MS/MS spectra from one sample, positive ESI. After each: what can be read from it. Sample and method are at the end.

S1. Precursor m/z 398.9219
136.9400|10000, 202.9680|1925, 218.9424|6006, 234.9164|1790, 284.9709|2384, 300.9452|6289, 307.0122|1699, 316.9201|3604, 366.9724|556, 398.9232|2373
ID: Reads as inorganic or metal-containing ion. Eluted at 26 s.

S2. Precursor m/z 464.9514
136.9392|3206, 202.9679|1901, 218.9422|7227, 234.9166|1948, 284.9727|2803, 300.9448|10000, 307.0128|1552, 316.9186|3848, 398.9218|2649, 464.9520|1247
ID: Reads as inorganic or metal-containing ion. Eluted at 26 s.

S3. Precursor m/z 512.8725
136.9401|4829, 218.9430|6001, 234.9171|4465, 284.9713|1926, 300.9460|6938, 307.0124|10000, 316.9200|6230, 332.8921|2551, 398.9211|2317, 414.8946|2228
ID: Reads as inorganic or metal-containing ion. Eluted at 26 s.

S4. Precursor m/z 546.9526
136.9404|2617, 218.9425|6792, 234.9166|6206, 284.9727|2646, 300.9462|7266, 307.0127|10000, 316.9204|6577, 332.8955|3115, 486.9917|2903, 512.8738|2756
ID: Reads as inorganic or metal-containing ion. Eluted at 26 s.

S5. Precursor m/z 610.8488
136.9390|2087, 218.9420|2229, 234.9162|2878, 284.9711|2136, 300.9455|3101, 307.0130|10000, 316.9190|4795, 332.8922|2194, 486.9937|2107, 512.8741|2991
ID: Reads as inorganic or metal-containing ion. This scan alone may not settle the call. Eluted at 27 s.

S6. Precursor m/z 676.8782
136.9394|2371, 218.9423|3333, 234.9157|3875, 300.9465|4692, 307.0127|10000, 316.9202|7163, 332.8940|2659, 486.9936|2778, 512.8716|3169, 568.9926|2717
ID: Reads as inorganic or metal-containing ion. This scan alone may not settle the call. Eluted at 27 s.

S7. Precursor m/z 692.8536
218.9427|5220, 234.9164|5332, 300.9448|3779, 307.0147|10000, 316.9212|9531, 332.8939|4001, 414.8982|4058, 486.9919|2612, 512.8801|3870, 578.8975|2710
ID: Reads as inorganic or metal-containing ion. This scan alone may not settle the call. Eluted at 27 s.

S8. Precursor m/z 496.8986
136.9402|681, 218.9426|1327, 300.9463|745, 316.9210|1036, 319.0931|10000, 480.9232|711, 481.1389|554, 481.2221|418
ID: Reads as inorganic or metal-containing ion. This scan alone may not settle the call. Eluted at 30 s.

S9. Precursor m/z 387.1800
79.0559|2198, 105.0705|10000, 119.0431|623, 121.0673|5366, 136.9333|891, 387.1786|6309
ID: [M+H]+ of C22H26O6; best candidate, uncertain: Cc1ccc(C2OC3COC(c4ccc(C)cc4)OC3C(C(O)CO)O2)cc1. This scan alone may not settle the call. Eluted at 31 s.
Peak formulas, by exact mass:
- 105.0705: C8H9+
- 387.1786: precursor
Chance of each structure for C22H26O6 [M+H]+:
- Cc1ccc(C2OC3COC(c4ccc(C)cc4)OC3C(C(O)CO)O2)cc1, p=56%
- Cc1ccc(COC2OC3COC(c4ccc(C)cc4)OC3C(O)C2O)cc1, p=4%
- other, p=40%

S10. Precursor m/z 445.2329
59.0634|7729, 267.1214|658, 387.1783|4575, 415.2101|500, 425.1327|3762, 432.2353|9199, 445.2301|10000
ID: Ion formula C24H33N2O6+; adduct and structure open. Another ion of the same compound would help confirm this. Much of the strong signal is not assigned to this ion. Eluted at 32 s.

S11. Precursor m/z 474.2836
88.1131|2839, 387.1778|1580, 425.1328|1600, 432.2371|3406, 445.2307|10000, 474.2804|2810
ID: Losses from the precursor: C3H6 to 432.2371. Low-mass fragments fit 88.1131 C5H14N+. No formula scored well. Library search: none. Eluted at 32 s.

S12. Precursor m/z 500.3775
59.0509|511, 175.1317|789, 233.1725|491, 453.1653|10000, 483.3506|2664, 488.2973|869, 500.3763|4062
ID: Best ion formula, uncertain: C24H54NO9+. This scan alone may not settle the call. Much of the strong signal is not assigned to this ion. Eluted at 35 s.

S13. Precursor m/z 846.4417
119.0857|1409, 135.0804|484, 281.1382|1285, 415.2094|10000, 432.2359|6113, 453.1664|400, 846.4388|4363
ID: Best ion formula, uncertain: C48H64NO12+. Another ion of the same compound would help confirm this. Eluted at 37 s.
Peak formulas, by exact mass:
- 119.0857: C9H11+
- 135.0804: C9H11O+
- 281.1382: C15H21O5+
- 415.2094: C24H31O6+
- 432.2359: C24H34NO6+
- 846.4388: precursor

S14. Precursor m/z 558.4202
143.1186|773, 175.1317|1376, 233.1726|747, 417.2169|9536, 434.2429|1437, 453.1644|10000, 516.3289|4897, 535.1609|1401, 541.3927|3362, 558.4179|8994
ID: Best ion formula, uncertain: C27H60NO10+. This scan alone may not settle the call. Much of the strong signal is not assigned to this ion. Eluted at 39 s.

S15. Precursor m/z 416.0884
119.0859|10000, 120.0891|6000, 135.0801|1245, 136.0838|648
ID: Low-mass fragments fit 119.0859 C9H11+. Candidate ion formulas, none certain: C19H18N3O6S+ 0.16. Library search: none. Eluted at 44 s.

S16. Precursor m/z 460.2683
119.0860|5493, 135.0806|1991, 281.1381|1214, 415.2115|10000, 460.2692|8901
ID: Best ion formula, uncertain: C26H38NO6+. Eluted at 50 s.
Peak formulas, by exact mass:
- 119.0860: C9H11+
- 135.0806: C9H11O+
- 281.1381: C15H21O5+
- 415.2115: C24H31O6+
- 460.2692: precursor

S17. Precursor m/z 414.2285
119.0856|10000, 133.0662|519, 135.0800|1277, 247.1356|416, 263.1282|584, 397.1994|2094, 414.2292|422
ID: C24H32NO5+; most likely C24H28O5 as [M+NH4]+. No structure assigned. Eluted at 57 s.
Peak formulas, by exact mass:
- 119.0856: C9H11+
- 135.0800: C9H11O+
- 263.1282: C15H19O4+
- 397.1994: C24H29O5+
- 414.2292: precursor

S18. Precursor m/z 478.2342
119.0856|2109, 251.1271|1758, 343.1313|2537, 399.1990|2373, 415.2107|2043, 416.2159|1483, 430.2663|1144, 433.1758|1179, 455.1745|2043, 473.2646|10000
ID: Losses from the precursor: C2H7N to 433.1758. Low-mass fragments fit 119.0856 C9H11+. No formula scored well. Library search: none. Eluted at 58 s.

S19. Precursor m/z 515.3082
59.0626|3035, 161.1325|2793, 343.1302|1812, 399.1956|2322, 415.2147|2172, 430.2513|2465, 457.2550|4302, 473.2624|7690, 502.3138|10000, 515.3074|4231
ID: Losses from the precursor: C3H6 to 473.2624. Low-mass fragments fit 161.1325 C12H17+. No formula scored well. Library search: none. Eluted at 58 s.

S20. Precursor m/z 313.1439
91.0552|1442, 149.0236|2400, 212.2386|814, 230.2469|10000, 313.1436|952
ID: Ion formula C19H21O4+; adduct and structure open. This scan alone may not settle the call. Much of the strong signal is not assigned to this ion. Eluted at 67 s.

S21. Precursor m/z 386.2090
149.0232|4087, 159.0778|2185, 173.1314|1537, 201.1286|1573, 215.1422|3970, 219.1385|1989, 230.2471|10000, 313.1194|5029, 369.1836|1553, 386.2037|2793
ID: Best ion formula, uncertain: C21H28N3O4+. This scan alone may not settle the call. Eluted at 67 s.
Peak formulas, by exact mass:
- 149.0232: C8H5O3+
- 173.1314: C13H17+
- 201.1286: C14H17O+
- 215.1422: C15H19O+
- 219.1385: C14H19O2+
- 313.1194: C17H17N2O4+
- 386.2037: precursor

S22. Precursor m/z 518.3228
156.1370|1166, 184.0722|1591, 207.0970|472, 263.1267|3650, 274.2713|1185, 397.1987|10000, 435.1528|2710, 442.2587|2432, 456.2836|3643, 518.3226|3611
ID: Ion formula C26H49NO7P+; adduct and structure open. This scan alone may not settle the call. Much of the strong signal is not assigned to this ion. Eluted at 71 s.

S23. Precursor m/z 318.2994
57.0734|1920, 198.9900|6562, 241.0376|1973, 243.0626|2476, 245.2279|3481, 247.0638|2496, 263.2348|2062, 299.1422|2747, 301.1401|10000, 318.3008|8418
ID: Best ion formula, uncertain: C18H40NO3+. Much of the strong signal is not assigned to this ion. Eluted at 72 s.

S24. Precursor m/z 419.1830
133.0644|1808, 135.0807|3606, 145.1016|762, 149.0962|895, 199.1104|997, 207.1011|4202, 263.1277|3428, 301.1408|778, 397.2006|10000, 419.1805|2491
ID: Best ion formula, uncertain: C24H28NaO5+. Eluted at 73 s.
Peak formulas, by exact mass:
- 133.0644: C9H9O+
- 135.0807: C9H11O+
- 145.1016: C11H13+
- 149.0962: C10H13O+
- 207.1011: C12H15O3+
- 263.1277: C15H19O4+
- 419.1805: precursor
Chance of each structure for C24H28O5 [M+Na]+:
- C#CCOCC(O)COc1ccc(C(C)(C)c2ccc(OCC3CO3)cc2)cc1, p=7%
- CC12CCC(=O)C=C1CC(C(=O)C=O)C1C2=CCC2(C)C1CCC21CCC(=O)O1, p=7%
- other, p=86%

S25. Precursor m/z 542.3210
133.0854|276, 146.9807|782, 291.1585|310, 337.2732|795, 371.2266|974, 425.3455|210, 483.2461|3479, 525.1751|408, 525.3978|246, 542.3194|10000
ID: Tentatively the lipid LPC 18:2 (C26H50NO7P, [M+Na]+). Eluted at 79 s.
Peak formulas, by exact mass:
- 146.9807: C2H5NaO4P+
- 483.2461: C23H41NaO7P+
- 542.3194: precursor

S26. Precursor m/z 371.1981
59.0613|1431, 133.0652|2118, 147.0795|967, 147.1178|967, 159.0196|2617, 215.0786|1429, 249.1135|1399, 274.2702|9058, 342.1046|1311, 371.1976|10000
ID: Low-mass fragments fit 147.1178 C11H15+, 59.0613 C2H7N2+. No formula scored well. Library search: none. Eluted at 80 s.

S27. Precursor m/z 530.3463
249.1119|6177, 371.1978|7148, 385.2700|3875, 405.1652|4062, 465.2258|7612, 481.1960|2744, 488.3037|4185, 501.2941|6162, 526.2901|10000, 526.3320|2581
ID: No formula scored well. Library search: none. Eluted at 81 s.

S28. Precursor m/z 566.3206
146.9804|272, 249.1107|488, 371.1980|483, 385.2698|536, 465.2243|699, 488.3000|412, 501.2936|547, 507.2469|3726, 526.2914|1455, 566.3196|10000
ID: C28H50NNaO7P+; most likely C28H50NO7P as [M+Na]+. No structure assigned. Eluted at 81 s.
Peak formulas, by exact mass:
- 146.9804: C2H5NaO4P+
- 507.2469: C25H41NaO7P+
- 566.3196: precursor

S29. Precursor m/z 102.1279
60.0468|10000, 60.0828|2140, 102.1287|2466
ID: Best ion formula, uncertain: C6H16N+. Much of the strong signal is not assigned to this ion. Eluted at 82 s.

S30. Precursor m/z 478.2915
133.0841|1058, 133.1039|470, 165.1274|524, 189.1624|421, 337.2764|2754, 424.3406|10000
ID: Best ion formula, uncertain: C23H45NO7P+. Much of the strong signal is not assigned to this ion. Eluted at 82 s.

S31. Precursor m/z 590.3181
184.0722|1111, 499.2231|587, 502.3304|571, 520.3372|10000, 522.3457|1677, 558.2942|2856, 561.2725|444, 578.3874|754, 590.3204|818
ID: Best ion formula, uncertain: C30H50NNaO7P+. This scan alone may not settle the call. Eluted at 84 s.

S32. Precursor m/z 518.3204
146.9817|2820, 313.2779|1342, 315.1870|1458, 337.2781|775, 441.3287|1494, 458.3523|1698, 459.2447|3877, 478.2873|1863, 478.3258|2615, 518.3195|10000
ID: Best ion formula, uncertain: C24H50NNaO7P+. Eluted at 93 s.
Peak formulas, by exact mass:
- 146.9817: C2H5NaO4P+
- 459.2447: C21H41NaO7P+
- 478.2873: C21H46NNaO7P+
- 518.3195: precursor

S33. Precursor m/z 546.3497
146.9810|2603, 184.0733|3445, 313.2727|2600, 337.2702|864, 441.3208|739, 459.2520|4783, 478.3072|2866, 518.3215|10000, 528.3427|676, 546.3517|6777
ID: Probably LPC 20:3, C28H52NO7P, as [M+H]+. Eluted at 93 s.
Peak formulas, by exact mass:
- 184.0733: C5H15NO4P+
- 313.2727: C19H37O3+
- 459.2520: C23H40O7P+
- 478.3072: C27H45NO4P+
- 518.3215: C26H49NO7P+
- 528.3427: C28H51NO6P+
- 546.3517: precursor

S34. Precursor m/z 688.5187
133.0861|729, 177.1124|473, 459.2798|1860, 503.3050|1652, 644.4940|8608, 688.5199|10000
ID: Best ion formula, uncertain: C34H74NO12+. This scan alone may not settle the call. Eluted at 94 s.

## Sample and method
Species: Homo sapiens
Material: plasma
Dataset: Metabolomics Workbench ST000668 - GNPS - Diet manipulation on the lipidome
